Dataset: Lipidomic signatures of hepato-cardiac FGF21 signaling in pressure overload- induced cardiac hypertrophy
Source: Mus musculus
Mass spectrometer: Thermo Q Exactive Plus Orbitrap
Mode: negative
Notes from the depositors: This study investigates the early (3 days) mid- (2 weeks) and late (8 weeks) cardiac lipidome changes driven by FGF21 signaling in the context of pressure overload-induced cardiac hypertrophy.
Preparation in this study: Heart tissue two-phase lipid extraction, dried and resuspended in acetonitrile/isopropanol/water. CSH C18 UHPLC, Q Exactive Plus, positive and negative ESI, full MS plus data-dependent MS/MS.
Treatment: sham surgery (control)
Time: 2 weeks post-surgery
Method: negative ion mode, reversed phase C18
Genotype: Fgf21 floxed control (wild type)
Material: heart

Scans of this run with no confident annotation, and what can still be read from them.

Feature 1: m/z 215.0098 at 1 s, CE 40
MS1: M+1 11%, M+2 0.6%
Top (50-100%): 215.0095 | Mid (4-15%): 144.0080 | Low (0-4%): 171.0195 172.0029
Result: Ion C10H3N2O4-, likely [M-H]- of C10H4N2O4; structure open. This scan alone may not settle the call.
Ranked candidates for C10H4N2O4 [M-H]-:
  pyrrolo[3,4-f]isoindole-1,3,5,7-tetrone, O=c1[nH]c(=O)c2cc3c(=O)[nH]c(=O)c3cc12 (35%)
  3,5-diiminofuro[3,4-f][2]benzofuran-1,7-dione, N=c1oc(=O)c2cc3c(=O)oc(=N)c3cc12 (3%)
  none of these (62%)

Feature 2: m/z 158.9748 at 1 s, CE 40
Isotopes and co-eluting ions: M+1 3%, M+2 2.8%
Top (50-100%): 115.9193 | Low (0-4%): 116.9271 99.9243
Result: Reads as inorganic or metal-containing ion.

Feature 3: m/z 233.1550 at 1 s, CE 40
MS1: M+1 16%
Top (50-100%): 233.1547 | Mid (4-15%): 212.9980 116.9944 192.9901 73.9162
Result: Tentative composition C15H21O2-. This scan alone may not settle the call.

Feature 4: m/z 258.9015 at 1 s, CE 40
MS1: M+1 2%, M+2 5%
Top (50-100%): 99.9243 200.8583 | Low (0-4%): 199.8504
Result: Reads as inorganic or metal-containing ion.

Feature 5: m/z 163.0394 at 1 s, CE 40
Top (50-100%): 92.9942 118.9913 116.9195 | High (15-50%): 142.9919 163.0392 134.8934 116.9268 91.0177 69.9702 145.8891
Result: Not annotated. The spectrum may be mixed.

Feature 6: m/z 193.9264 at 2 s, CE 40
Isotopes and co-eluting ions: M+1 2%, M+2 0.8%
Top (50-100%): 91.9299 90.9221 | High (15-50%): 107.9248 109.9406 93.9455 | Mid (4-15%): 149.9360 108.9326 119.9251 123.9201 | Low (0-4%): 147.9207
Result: Reads as inorganic or metal-containing ion.

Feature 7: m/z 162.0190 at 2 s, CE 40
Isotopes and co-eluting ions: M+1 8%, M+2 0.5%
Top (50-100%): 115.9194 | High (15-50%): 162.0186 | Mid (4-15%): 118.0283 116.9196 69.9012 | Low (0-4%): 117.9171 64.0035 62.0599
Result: Reads as inorganic or metal-containing ion.

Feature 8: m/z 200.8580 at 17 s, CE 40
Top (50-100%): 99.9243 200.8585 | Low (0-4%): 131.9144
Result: Reads as inorganic or metal-containing ion. This scan alone may not settle the call.
